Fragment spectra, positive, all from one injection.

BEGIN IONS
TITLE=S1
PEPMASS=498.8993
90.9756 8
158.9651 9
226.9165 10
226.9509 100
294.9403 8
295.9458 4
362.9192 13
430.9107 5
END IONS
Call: Reads as inorganic or metal-containing ion. Estimated probability 0.80. It comes off at 596 s.

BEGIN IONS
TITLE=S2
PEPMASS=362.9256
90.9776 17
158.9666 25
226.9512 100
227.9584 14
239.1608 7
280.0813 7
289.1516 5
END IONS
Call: Reads as inorganic or metal-containing ion. Estimated probability 0.80. It comes off at 596 s.

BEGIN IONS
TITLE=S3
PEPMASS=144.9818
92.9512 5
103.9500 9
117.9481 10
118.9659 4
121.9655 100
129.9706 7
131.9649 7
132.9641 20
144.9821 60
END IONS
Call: Ion formula probably C5H2N2NaS+. A better scan would help confirm this. Much of the strong signal is not assigned to this ion. It comes off at 597 s.

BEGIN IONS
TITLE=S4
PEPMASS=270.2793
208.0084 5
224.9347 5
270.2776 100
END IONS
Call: Ion formula probably C17H36NO+. A better scan would help confirm this. It comes off at 558 s.

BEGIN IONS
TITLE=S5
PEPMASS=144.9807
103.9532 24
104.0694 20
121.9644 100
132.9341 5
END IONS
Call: Likely iron adduct ion: FeC3H7NO2+. A better scan would help confirm this. Estimated probability 0.92. It comes off at 557 s.

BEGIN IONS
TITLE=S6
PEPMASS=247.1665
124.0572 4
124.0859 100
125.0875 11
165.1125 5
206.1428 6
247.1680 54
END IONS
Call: Ion formula probably C12H19N6+. Estimated probability 0.74. It comes off at 594 s.
Assigned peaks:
- 124.0859: C6H10N3+ (C6H9N3 lost)
- 165.1125: C8H13N4+ (C4H6N2 lost)
- 247.1680: C12H19N6+ (precursor)

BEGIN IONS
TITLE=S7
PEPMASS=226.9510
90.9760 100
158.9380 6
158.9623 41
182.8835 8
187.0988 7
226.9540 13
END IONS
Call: Likely salt cluster ion: C3HO4F3Na3+. A better scan would help confirm this. Estimated probability 0.95. It comes off at 595 s.

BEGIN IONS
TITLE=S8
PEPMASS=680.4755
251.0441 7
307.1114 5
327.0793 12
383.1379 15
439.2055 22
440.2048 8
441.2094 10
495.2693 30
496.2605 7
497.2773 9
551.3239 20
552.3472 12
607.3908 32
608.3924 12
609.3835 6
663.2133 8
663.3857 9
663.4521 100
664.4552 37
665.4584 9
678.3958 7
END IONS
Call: [M+NH4]+ of C42H63O4P, probably Tris(2,4-di-tert-butylphenyl)phosphate, CC(C)(C)c1ccc(OP(=O)(Oc2ccc(C(C)(C)C)cc2C(C)(C)C)Oc2ccc(C(C)(C)C)cc2C(C)(C)C)c(C(C)(C)C)c1. Class: Organic phosphoric acids and derivatives. Estimated probability 0.72. It comes off at 557 s.
Assigned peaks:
- 251.0441: C12H12O4P+
- 383.1379: C22H24O4P+
- 439.2055: C26H32O4P+
- 495.2693: C30H40O4P+ (C12H27N lost)
- 496.2605: C29H39NO4P+ (C13H28 lost)
- 497.2773: C30H42O4P+ (C12H25N lost)
- 551.3239: C34H48O4P+ (C8H19N lost)
- 607.3908: C38H56O4P+ (C4H11N lost)
- 663.4521: C42H64O4P+ (NH3 lost)
Chance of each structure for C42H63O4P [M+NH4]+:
- Tris(2,4-di-tert-butylphenyl)phosphate, CC(C)(C)c1ccc(OP(=O)(Oc2ccc(C(C)(C)C)cc2C(C)(C)C)Oc2ccc(C(C)(C)C)cc2C(C)(C)C)c(C(C)(C)C)c1: 72%
- other: 28%

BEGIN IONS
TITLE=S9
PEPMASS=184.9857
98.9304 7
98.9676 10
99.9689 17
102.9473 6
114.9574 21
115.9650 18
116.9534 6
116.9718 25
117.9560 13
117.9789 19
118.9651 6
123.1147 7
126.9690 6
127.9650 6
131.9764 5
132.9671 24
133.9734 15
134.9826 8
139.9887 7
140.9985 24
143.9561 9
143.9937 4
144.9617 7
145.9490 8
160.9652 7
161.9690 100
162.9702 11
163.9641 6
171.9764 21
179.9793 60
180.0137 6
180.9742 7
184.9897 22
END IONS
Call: Reads as inorganic or metal-containing ion. A better scan would help confirm this. Estimated probability 0.78. It comes off at 598 s.

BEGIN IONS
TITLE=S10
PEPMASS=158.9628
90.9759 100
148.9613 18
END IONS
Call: Reads as inorganic or metal-containing ion. A better scan would help confirm this. Estimated probability 0.77. It comes off at 596 s.

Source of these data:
Organism: Staphylococcus aureus
Instrument: maXis
Study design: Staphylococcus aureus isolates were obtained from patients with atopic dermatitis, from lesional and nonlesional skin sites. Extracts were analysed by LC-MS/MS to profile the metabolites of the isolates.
Clinical group: atopic dermatitis
Material: bacterial isolate extract
Extract: ethyl acetate/methanol 50/50, SPE Oasis HLB
Data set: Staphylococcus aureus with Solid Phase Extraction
